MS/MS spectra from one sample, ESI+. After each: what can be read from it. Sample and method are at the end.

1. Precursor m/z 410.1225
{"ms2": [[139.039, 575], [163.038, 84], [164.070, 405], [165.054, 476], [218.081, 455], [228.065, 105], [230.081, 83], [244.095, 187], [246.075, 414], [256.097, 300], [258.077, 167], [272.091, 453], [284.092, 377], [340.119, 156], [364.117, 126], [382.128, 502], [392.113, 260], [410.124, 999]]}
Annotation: Ion C22H20NO7+, likely [M+H]+ of C22H19NO7; structure open. (p = 0.82). RT 254 s.
Peak formulas, by exact mass: m/z 410.124 C22H20NO7+ precursor | m/z 392.113 C22H18NO6+ (H2O lost) | m/z 382.128 C21H20NO6+ (CO lost) | m/z 364.117 C21H18NO5+ (CH2O2 lost) | m/z 340.119 C19H18NO5+ (C3H2O2 lost) | m/z 284.092 C16H14NO4+ | m/z 272.091 C15H14NO4+ | m/z 258.077 C14H12NO4+ | m/z 256.097 C15H14NO3+ | m/z 246.075 C13H12NO4+ | m/z 230.081 C13H12NO3+ | m/z 228.065 C13H10NO3+ | m/z 218.081 C12H12NO3+ | m/z 165.054 C9H9O3+ | m/z 164.070 C9H10NO2+ | m/z 163.038 C9H7O3+ | m/z 139.039 C7H7O3+

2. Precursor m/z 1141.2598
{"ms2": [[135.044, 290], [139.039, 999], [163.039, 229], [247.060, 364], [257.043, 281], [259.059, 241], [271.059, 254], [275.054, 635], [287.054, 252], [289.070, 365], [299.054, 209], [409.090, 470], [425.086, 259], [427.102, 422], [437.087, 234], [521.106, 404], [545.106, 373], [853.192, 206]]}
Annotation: Low-mass fragments fit 139.039 C7H7O3+. RT 264 s.

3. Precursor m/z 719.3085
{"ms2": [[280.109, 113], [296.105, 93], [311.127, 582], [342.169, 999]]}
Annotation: Tentative formulas, best first: C28H51N2O19+ (85% of fragment height). RT 266 s.

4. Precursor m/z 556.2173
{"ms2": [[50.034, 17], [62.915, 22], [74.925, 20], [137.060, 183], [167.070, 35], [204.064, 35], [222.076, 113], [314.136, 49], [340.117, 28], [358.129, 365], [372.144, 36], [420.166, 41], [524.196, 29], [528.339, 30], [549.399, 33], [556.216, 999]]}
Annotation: Tentative formulas, best first: C29H34NO10+ (67% of fragment height). Under C29H34NO10+: fragments: 420.166 C21H26NO8+, 372.144 C20H22NO6+, 358.129 C19H20NO6+, 340.117 C19H18NO5+, 222.076 C11H12NO4+, 167.070 C9H11O3+, 137.060 C8H9O2+. RT 268 s.

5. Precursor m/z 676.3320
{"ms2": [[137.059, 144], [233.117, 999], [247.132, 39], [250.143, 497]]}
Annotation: Tentative formulas, best first: C35H50NO12+ (100% of fragment height). Under C35H50NO12+: main product ions: 250.143 C14H20NO3+, 233.117 C14H17O3+, 137.059 C8H9O2+. RT 276 s.

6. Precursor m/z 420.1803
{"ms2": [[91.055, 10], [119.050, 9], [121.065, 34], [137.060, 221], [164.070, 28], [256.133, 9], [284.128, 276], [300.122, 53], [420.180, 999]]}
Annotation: Tentative formulas, best first: C25H26NO5+ (100% of fragment height). If right, neutral C25H25NO5, [M+H]+. Under C25H26NO5+: assigned ions: 300.122 C17H18NO4+, 284.128 C17H18NO3+, 164.070 C9H10NO2+, 137.060 C8H9O2+, 121.065 C8H9O+. RT 278 s.

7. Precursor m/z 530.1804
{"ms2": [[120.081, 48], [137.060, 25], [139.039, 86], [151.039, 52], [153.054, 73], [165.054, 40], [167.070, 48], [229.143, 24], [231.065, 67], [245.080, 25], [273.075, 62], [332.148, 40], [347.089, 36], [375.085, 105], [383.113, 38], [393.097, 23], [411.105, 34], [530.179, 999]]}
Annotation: Low-mass fragments fit 153.054 C8H9O3+, 139.039 C7H7O3+, 120.081 C8H10N+. Often a marker: 120.081 (phenylalanine immonium); isomers are possible. RT 282 s.

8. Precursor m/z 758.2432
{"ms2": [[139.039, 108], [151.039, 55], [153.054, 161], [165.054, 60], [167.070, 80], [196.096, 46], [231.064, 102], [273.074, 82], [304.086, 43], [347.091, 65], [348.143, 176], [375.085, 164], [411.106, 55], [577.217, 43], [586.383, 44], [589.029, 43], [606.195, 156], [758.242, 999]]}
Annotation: Low-mass fragments fit 153.054 C8H9O3+, 139.039 C7H7O3+. RT 282 s.

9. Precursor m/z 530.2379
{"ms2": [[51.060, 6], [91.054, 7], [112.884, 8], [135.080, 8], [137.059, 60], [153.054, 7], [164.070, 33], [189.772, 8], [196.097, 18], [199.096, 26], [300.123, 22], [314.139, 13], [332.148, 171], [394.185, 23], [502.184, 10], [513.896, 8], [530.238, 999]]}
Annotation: Tentative composition C28H36NO9+. (p = 0.55). RT 283 s.
Peak formulas, by exact mass: m/z 530.238 C28H36NO9+ precursor | m/z 394.185 C20H28NO7+ | m/z 332.148 C18H22NO5+ | m/z 314.139 C18H20NO4+ | m/z 300.123 C17H18NO4+ | m/z 199.096 C10H15O4+ | m/z 196.097 C10H14NO3+ | m/z 164.070 C9H10NO2+ | m/z 153.054 C8H9O3+ | m/z 137.059 C8H9O2+ | m/z 135.080 C9H11O+ | m/z 91.054 C7H7+

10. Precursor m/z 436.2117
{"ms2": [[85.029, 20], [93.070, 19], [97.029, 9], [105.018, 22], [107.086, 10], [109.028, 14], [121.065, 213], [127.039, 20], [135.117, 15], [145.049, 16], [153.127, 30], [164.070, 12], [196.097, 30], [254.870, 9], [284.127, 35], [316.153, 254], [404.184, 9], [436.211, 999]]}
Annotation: Ion C26H30NO5+, likely [M+H]+ of C26H29NO5; structure open. (p = 0.86). RT 283 s.
Peak formulas, by exact mass: m/z 436.211 C26H30NO5+ precursor | m/z 316.153 C18H22NO4+ | m/z 284.127 C17H18NO3+ | m/z 196.097 C10H14NO3+ | m/z 164.070 C9H10NO2+ | m/z 153.127 C10H17O+ | m/z 145.049 C6H9O4+ | m/z 135.117 C10H15+ | m/z 127.039 C6H7O3+ | m/z 121.065 C8H9O+ | m/z 109.028 C6H5O2+ | m/z 105.018 C3H5O4+ | m/z 93.070 C7H9+ | m/z 85.029 C4H5O2+

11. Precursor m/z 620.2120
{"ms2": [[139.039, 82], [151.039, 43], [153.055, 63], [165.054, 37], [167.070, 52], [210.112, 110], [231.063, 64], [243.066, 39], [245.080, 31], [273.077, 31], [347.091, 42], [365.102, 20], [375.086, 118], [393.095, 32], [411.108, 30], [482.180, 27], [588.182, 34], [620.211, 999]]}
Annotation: Low-mass fragments fit 153.055 C8H9O3+, 139.039 C7H7O3+. RT 288 s.

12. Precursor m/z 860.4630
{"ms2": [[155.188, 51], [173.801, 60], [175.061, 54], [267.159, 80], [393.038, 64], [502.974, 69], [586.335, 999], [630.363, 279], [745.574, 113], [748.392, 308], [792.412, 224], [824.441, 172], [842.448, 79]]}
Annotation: Composition C42H70NO17+; not identified further. A better scan would help confirm this. (p = 0.95). RT 293 s.
Peak formulas, by exact mass: m/z 824.441 C42H66NO15+ (2 H2O lost) | m/z 792.412 C38H64O17+• | m/z 748.392 C39H58NO13+ | m/z 586.335 C30H50O11+• | m/z 267.159 C15H23O4+

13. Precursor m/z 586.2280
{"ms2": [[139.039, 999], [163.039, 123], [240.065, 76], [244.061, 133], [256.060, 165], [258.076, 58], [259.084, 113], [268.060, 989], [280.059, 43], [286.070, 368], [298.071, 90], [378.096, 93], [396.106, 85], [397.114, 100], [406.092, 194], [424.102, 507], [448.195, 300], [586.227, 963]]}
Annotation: Tentative formulas, best first: C30H36NO11+ (95% of fragment height). Under C30H36NO11+: main product ions: 448.195 C23H30NO8+, 424.102 C22H18NO8+, 396.106 C21H18NO7+, 378.096 C21H16NO6+, 298.071 C16H12NO5+, 286.070 C15H12NO5+, 280.059 C16H10NO4+, 268.060 C15H10NO4+, 258.076 C14H12NO4+, 256.060 C14H10NO4+, 244.061 C13H10NO4+, 240.065 C14H10NO3+, 163.039 C9H7O3+, 139.039 C7H7O3+. RT 297 s.

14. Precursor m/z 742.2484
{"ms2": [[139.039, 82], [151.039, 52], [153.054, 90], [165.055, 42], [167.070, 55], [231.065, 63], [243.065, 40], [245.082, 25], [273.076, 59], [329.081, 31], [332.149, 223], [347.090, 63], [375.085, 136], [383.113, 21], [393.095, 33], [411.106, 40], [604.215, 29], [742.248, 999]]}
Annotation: Tentative formulas, best first: C40H40NO13+ (93% of fragment height). Low-mass fragments fit 153.054 C8H9O3+, 139.039 C7H7O3+. RT 303 s.

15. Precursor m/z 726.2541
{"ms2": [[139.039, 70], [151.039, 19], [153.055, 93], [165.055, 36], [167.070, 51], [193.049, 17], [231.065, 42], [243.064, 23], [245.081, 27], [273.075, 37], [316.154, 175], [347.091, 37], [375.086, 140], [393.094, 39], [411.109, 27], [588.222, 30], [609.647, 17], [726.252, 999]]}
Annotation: Low-mass fragments fit 153.055 C8H9O3+, 139.039 C7H7O3+. RT 315 s.

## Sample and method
Organism or sample type: Neolitsea sericea
Acquired on: Orbitrap Fusion
Sample: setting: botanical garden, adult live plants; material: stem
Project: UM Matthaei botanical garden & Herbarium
Tags: Plant peptides
